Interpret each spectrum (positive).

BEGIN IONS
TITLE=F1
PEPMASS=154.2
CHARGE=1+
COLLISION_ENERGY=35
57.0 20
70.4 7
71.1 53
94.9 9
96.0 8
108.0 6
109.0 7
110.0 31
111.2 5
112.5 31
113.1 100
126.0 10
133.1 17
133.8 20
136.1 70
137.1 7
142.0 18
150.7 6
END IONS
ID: Ion formula probably C10H20N+. This spectrum alone may not be enough to confirm it. RT = 307 s

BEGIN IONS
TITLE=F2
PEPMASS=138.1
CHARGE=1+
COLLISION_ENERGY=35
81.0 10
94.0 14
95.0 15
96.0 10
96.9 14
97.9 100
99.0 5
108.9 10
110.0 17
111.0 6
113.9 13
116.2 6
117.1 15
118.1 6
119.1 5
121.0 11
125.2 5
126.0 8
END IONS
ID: Ion formula probably C6H8N3O+. This spectrum alone may not be enough to confirm it. RT = 302 s

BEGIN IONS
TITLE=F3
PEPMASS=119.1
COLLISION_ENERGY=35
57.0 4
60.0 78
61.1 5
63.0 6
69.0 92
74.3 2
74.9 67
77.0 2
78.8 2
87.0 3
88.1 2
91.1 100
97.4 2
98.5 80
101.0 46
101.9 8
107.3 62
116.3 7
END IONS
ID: Ion formula probably C6H15O2+. This spectrum alone may not be enough to confirm it. RT = 325 s

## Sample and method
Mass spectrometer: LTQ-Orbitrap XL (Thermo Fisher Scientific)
Sample: a blank or control run
Project: Medicago truncatula shoot metabolite analysis using stable isotopes
Accession: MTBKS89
